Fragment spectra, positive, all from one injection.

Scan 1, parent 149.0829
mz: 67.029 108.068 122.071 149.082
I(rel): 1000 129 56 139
label: [C3H3N2+ (loss of C4H6N2)] [C6H8N2+•] [C6H8N3+ (loss of HCN)] [C7H9N4+ (precursor)]
Assignment: Likely formula C7H8N4 ([M+H]+, ion C7H9N4+). Estimated probability 0.89. Retention 1.0 min.
Candidates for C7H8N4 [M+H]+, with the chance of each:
  0.15 (2,6-dimethylpyrimidin-4-yl)cyanamide, Cc1cc(NC#N)nc(C)n1
  0.10 5,7-dimethyl-[1,2,4]triazolo[1,5-a]pyrimidine, Cc1cc(C)n2ncnc2n1
  0.05 5,7-dimethyl-[1,2,4]triazolo[4,3-c]pyrimidine, Cc1cc2nncn2c(C)n1
  0.03 5,7-Dimethyl-[1,2,4]triazolo[4,3-a]pyrimidine, Cc1cc(C)n2cnnc2n1
  0.67 none of these

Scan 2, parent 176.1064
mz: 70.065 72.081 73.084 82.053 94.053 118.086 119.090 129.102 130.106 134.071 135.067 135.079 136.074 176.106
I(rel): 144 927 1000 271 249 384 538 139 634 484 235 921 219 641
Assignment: Best ion formula, uncertain: C11H14NO+. This scan alone may not settle the call. Retention 1.0 min.

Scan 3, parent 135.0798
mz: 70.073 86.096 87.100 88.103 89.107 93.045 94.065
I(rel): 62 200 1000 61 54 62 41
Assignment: By mass alone: 93.045 C5H5N2+, 86.096 C5H12N+. No confident formula. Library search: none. Retention 1.0 min.

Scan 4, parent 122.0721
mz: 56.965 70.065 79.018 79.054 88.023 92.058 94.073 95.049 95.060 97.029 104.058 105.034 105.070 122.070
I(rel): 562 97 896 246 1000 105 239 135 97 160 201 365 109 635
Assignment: The ion is C6H8N3+. Possibly formed in the source. Retention 1.0 min.

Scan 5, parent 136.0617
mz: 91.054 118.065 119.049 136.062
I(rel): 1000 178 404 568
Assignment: The ion is C5H6N5+. Some main peaks are unassigned, so the spectrum may be mixed. Retention 1.0 min.

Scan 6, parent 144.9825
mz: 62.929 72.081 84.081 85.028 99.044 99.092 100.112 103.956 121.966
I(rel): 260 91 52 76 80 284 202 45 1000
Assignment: Likely inorganic or metal-containing ion. This scan alone may not settle the call. Estimated probability 0.78. Retention 1.0 min.

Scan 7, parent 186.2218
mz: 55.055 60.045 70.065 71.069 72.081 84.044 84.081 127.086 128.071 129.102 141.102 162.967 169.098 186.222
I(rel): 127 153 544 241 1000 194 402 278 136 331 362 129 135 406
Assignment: Best ion formula, uncertain: C12H28N+. Retention 1.0 min.

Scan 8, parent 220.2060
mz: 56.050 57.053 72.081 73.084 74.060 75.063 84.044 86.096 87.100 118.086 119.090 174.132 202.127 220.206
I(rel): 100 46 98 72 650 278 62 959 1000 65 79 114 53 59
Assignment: By mass alone: 86.096 C5H12N+, 72.081 C4H10N+, 56.050 C3H6N+. No confident formula. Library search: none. Retention 1.1 min.

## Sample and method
Species: Pseudomonas aeruginosa
Mass spectrometer: Q Exactive
Preparation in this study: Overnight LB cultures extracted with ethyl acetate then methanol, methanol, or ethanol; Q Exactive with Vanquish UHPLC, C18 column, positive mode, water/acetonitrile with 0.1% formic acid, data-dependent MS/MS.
This injection: extract: methanol; strain: isolate VVP68; medium: Lysogeny Broth (LB); material: culture; health: cystic fibrosis clinical isolate
Study: P aeruginosa specialized metabolome
Accession: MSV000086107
